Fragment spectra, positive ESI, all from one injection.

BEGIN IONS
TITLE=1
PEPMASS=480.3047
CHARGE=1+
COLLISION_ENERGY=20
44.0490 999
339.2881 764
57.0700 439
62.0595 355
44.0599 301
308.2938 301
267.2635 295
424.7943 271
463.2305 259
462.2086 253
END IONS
The ion is C23H47NO7P+. Retention time: 889 s.

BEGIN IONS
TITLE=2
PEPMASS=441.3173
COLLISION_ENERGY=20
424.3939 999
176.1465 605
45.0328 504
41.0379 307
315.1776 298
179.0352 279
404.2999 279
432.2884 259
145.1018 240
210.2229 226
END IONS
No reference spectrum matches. No formula scored well. By mass alone: 45.0328 C2H5O+, 41.0379 C3H5+. Retention time: 887 s.

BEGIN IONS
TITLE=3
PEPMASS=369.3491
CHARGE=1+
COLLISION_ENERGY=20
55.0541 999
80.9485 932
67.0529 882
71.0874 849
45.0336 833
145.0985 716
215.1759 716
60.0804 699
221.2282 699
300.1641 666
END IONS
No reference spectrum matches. No formula scored well. By mass alone: 60.0804 C3H10N+, 55.0541 C4H7+, 45.0336 C2H5O+. Retention time: 888 s.

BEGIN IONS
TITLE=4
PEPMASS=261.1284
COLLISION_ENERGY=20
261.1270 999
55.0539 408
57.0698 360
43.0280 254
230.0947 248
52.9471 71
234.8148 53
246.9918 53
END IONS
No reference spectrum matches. No formula scored well. By mass alone: 57.0698 C4H9+, 55.0539 C4H7+. Retention time: 887 s.

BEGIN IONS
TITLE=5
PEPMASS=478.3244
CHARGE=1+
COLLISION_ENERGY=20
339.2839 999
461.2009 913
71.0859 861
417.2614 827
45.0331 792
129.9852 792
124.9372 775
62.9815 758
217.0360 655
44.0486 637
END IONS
Best ion formula, uncertain: C24H49NO6P+. This ion alone may not settle the call. Retention time: 887 s.

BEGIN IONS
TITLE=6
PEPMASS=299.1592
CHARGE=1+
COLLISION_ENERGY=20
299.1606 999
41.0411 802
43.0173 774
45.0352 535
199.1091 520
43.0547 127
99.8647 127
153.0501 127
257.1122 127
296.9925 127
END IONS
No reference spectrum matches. No formula scored well. Precursor loses C3H6 to 257.1122. By mass alone: 43.0173 C2H3O+. Retention time: 887 s.

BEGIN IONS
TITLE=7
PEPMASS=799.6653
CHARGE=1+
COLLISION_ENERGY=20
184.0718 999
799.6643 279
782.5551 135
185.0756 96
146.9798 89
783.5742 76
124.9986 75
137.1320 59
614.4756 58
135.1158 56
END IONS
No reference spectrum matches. No formula scored well. By mass alone: 137.1320 C10H17+, 135.1158 C10H15+. Retention time: 890 s.

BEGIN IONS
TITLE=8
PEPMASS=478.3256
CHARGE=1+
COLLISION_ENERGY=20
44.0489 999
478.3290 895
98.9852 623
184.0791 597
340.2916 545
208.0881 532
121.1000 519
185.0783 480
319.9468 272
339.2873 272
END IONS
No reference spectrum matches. No formula scored well. By mass alone: 121.1000 C9H13+, 44.0489 C2H6N+. Retention time: 886 s.

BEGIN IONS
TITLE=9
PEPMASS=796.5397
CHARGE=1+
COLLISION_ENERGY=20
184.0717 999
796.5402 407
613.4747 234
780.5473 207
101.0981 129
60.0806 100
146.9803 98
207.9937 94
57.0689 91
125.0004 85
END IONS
Best ion formula, uncertain: C44H79NO9P+. This scan alone may not settle the call. Retention time: 888 s.
Fragment ions: 57.0689 = C4H9+ | 60.0806 = C3H10N+ | 184.0717 = C5H15NO4P+ | 613.4747 = C32H70O8P+ | 796.5402 = C44H79NO9P+ (precursor)

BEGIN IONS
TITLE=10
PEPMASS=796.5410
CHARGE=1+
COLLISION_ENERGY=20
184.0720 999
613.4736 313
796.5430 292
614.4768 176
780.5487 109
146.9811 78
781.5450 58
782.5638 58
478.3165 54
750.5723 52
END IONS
Likely formula C44H78NO9P ([M+H]+, ion C44H79NO9P+). Retention time: 888 s.
Fragment ions: 184.0720 = C5H15NO4P+ | 614.4768 = C39H67O3P+• | 796.5430 = C44H79NO9P+ (precursor)

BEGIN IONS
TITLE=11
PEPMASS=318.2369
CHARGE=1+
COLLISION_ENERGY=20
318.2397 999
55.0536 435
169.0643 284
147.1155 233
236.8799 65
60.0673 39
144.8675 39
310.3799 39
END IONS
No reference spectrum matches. No formula scored well. By mass alone: 55.0536 C4H7+. Retention time: 885 s.

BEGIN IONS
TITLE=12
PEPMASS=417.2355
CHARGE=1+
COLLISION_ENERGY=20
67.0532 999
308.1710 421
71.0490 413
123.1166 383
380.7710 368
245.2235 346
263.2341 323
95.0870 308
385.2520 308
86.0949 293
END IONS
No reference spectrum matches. No formula scored well. By mass alone: 71.0490 C4H7O+, 67.0532 C5H7+. Retention time: 892 s.

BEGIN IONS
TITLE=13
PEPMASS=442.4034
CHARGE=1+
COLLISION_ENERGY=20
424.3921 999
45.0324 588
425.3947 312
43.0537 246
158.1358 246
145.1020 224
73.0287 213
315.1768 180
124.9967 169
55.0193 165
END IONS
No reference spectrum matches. No formula scored well. By mass alone: 43.0537 C3H7+. Retention time: 888 s.

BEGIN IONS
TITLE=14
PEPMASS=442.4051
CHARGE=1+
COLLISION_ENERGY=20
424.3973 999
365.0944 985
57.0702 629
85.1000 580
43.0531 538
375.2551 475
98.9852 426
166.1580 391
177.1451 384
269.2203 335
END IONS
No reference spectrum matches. No formula scored well. By mass alone: 166.1580 C11H20N+. Retention time: 888 s.

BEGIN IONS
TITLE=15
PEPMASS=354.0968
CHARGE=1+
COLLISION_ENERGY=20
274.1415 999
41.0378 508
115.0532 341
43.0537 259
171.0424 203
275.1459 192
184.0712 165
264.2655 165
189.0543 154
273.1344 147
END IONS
Likely formula C16H19NO6S ([M+H]+, ion C16H20NO6S+). This scan alone may not settle the call. Retention time: 886 s.
Fragment ions: 41.0378 = C3H5+ | 43.0537 = C3H7+ | 115.0532 = C9H7+ | 171.0424 = C11H7O2+ | 184.0712 = C9H12O4+• | 273.1344 = C16H19NO3+• | 274.1415 = C16H20NO3+

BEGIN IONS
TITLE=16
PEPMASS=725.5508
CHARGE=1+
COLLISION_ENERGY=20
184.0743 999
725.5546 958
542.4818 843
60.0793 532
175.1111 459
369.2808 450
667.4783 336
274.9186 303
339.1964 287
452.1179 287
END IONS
Best ion formula, uncertain: C41H78N2O6P+. This scan alone may not settle the call. Retention time: 887 s.

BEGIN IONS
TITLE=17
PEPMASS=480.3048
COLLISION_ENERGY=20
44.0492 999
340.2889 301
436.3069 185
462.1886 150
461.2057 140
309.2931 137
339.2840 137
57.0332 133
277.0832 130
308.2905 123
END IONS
The ion is C23H47NO7P+. This scan alone may not settle the call. Retention time: 890 s.

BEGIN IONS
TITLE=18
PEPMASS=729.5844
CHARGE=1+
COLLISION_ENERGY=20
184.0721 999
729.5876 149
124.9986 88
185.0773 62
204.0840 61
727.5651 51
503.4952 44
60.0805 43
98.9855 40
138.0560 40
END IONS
Likely the lipid SM 36:2;O2 (C41H81N2O6P, [M+H]+). Retention time: 893 s.
Fragment ions: 60.0805 = C3H10N+ | 124.9986 = C2H6O4P+ | 184.0721 = C5H15NO4P+ | 729.5876 = C41H82N2O6P+ (precursor)

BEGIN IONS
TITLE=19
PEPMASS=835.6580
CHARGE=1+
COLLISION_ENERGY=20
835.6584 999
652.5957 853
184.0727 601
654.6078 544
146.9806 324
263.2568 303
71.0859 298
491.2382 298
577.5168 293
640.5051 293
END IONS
Best ion formula, uncertain: C47H93N2NaO6P+. Retention time: 888 s.
Fragment ions: 71.0859 = C5H11+ | 146.9806 = C2H5NaO4P+ | 652.5957 = C42H79NNaO2+ | 835.6584 = C47H93N2NaO6P+ (precursor)

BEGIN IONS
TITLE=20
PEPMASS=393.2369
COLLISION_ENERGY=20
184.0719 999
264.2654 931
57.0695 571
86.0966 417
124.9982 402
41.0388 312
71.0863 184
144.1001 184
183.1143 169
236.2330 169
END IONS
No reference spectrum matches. No formula scored well. By mass alone: 57.0695 C4H9+, 41.0388 C3H5+. Retention time: 888 s.

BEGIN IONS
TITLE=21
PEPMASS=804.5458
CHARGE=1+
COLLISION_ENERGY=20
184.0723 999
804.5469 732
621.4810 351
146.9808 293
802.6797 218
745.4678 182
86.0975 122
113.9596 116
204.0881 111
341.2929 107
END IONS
Likely the lipid PC 38:7 (C46H78NO8P, [M+H]+). Retention time: 886 s.
Fragment ions: 184.0723 = C5H15NO4P+ | 621.4810 = C34H70O7P+ | 804.5469 = C46H79NO8P+ (precursor)

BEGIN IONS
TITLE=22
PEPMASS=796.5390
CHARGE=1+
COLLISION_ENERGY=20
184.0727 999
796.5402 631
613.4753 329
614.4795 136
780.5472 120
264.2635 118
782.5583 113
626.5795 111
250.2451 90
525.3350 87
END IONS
Best ion formula, uncertain: C44H79NO9P+. This scan alone may not settle the call. Retention time: 889 s.
Fragment ions: 184.0727 = C5H15NO4P+ | 613.4753 = C32H70O8P+ | 796.5402 = C44H79NO9P+ (precursor)

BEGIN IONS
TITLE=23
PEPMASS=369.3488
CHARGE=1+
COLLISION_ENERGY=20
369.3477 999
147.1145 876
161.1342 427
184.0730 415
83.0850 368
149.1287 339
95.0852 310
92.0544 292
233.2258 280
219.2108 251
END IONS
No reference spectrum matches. No formula scored well. By mass alone: 95.0852 C7H11+, 83.0850 C6H11+. Retention time: 889 s.

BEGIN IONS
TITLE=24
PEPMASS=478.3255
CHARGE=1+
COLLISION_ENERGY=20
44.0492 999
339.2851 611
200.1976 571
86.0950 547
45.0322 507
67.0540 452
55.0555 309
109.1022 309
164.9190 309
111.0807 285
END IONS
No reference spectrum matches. No formula scored well. By mass alone: 67.0540 C5H7+, 44.0492 C2H6N+. Retention time: 892 s.

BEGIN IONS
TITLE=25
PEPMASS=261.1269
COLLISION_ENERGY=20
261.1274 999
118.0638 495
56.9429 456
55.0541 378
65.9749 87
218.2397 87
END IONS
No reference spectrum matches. No formula scored well. By mass alone: 55.0541 C4H7+. Retention time: 885 s.

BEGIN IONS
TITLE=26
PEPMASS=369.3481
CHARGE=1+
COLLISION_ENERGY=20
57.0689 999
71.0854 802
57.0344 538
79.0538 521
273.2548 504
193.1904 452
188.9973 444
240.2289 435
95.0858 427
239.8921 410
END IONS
Best ion formula, uncertain: C27H45+. Retention time: 888 s.

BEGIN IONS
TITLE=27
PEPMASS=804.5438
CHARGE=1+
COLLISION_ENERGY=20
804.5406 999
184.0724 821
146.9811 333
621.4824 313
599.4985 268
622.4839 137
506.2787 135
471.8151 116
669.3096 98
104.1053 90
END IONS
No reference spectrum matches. No formula scored well. Retention time: 887 s.

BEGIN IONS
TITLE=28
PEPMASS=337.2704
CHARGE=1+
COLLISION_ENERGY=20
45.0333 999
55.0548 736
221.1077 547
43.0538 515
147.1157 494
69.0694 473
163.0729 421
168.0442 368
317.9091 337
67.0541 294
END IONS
Tentatively the lipid MG 18:2 (C21H38O4, [M+H-H2O]+). Retention time: 890 s.

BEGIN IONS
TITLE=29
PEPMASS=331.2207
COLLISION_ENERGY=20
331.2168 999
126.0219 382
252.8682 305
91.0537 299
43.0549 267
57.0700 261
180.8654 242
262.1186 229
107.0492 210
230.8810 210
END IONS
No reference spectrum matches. No formula scored well. By mass alone: 91.0537 C7H7+, 57.0700 C4H9+. Possible markers: 91.0537 (benzyl or tropylium). Retention time: 888 s.

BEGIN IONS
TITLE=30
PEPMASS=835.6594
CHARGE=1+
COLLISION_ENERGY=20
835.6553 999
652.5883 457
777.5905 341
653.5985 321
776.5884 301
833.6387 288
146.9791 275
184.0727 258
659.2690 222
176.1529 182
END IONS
Best ion formula, uncertain: C47H93N2NaO6P+. This ion alone may not settle the call. Retention time: 887 s.

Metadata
Organism or sample type: Homo sapiens
MS platform: Bruker TIMS tof MS
Material: urine
Extract: FASP residue (concentrate)
This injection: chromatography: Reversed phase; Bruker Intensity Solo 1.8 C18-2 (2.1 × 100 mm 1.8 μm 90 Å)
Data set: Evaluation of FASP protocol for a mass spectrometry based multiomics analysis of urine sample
